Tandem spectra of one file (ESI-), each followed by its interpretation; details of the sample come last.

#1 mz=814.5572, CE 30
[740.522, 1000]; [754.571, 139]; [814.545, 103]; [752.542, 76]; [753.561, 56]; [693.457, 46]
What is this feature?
C44H81NO10P-; most likely C42H78NO8P as [M+CH3COO]-. No structure assigned. Estimated probability 0.75. Eluted at 42 s.
Peak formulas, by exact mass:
  740.522 C41H75NO8P-

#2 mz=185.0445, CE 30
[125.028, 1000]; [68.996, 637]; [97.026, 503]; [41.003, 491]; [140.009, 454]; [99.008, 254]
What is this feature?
C8H9O5-; most likely C8H10O5 as [M-H]-. No structure assigned. Some main peaks are unassigned, so the spectrum may be mixed. Eluted at 43 s.

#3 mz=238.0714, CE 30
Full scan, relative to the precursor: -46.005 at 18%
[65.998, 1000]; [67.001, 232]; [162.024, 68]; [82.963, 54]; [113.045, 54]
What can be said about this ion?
Tentative composition C11H12NO5-. This ion alone may not settle the call. Estimated probability 0.72. Eluted at 43 s.
Peak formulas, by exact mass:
  65.998 C3NO-

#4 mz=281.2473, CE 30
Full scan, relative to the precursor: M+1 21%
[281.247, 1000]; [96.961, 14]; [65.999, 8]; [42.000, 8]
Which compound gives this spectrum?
Ion formula C18H33O2-; adduct and structure open. A better scan would help confirm this. Eluted at 44 s.

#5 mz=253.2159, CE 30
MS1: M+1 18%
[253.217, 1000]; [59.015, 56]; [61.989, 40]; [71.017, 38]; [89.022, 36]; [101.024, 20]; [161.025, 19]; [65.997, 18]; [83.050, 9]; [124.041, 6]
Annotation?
Ion formula C16H29O2-; adduct and structure open. A better scan would help confirm this. Eluted at 44 s.

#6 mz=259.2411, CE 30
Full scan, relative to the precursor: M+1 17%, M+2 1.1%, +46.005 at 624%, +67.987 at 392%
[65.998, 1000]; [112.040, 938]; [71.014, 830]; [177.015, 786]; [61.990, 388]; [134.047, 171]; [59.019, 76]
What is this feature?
Tentative composition C19H31-. Possibly formed in the source. Some main peaks are unassigned, so the spectrum may be mixed. Eluted at 45 s.

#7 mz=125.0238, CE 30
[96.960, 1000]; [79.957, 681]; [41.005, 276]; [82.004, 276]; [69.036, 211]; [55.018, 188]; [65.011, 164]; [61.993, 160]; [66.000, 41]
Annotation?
Tentative composition C6H5O3-. This ion alone may not settle the call. Some main peaks are unassigned, so the spectrum may be mixed. Eluted at 46 s.

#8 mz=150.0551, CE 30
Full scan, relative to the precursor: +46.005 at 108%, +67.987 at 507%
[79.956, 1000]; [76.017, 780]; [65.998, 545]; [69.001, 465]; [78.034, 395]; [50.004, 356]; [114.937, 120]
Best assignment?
Tentative composition C8H8NO2-. A better scan would help confirm this. Some main peaks are unassigned, so the spectrum may be mixed. Eluted at 46 s.

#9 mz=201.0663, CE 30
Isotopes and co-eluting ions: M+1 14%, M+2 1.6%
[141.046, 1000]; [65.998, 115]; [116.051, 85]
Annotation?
Tentative composition C11H9N2O2-. Estimated probability 0.61. Eluted at 47 s.
Peak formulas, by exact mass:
  65.998 C3NO-
  116.051 C8H6N-
  141.046 C9H5N2-

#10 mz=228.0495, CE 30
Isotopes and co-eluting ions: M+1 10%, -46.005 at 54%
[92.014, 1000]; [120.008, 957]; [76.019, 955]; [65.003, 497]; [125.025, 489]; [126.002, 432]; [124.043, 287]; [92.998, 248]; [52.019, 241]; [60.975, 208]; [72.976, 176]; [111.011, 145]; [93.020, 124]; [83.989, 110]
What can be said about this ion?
Tentative composition C9H10NO6-. This ion alone may not settle the call. Estimated probability 0.69. Eluted at 47 s.
Peak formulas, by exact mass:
  52.019 C3H2N-
  65.003 C4HO-
  125.025 C6H5O3-

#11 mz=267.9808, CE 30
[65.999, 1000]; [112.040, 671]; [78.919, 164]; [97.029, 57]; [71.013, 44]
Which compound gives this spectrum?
Reads as inorganic or metal-containing ion. A better scan would help confirm this. Estimated probability 0.78. The spectrum may be mixed. Eluted at 47 s.

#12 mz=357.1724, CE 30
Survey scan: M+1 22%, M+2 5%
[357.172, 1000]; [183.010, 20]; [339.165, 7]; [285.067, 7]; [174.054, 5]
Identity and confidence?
Tentative composition C19H22FN4O2-. A better scan would help confirm this. Eluted at 48 s.

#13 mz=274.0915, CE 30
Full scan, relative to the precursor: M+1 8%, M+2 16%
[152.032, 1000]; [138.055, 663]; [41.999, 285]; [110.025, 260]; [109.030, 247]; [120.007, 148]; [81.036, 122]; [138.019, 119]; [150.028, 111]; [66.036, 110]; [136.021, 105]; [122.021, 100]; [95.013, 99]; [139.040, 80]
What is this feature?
Tentative composition C11H16NO7-. This ion alone may not settle the call. Estimated probability 0.57. Eluted at 48 s.
Peak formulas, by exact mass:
  41.999 CNO-
  66.036 C4H4N-
  81.036 C5H5O-
  95.013 C5H3O2-
  109.030 C6H5O2-
  110.025 C5H4NO2-
  138.019 C6H4NO3-
  138.055 C7H8NO2-
  139.040 C7H7O3-

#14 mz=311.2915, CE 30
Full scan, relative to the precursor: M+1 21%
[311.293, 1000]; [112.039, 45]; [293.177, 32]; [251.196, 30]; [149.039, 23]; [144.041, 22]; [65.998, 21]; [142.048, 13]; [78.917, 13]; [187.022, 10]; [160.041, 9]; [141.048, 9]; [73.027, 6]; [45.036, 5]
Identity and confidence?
Ion formula C20H39O2-; adduct and structure open. A better scan would help confirm this. Eluted at 48 s.

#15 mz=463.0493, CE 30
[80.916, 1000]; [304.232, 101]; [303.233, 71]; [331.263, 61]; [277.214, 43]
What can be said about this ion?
Reads as inorganic or metal-containing ion. Estimated probability 0.80. Eluted at 48 s.

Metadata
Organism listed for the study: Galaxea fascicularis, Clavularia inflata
Mass spectrometer: ABI Sciex 6600 TripleTOF
Preparation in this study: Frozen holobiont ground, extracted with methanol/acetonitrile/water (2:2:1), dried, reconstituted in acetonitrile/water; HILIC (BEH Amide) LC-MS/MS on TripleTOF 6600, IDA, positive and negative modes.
Study design: Two symbiotic corals, the stony coral Galaxea fascicularis and the soft coral Clavularia inflata, were exposed to acute heat stress (33 °C for 72 h) or kept at 27 °C. Whole holobiont metabolomes were compared to identify lineage-specific thermal responses.
Run details: treatment: heat stress (33 °C); material: whole coral holobiont; time: 72 h; method: HILIC, negative mode
Project: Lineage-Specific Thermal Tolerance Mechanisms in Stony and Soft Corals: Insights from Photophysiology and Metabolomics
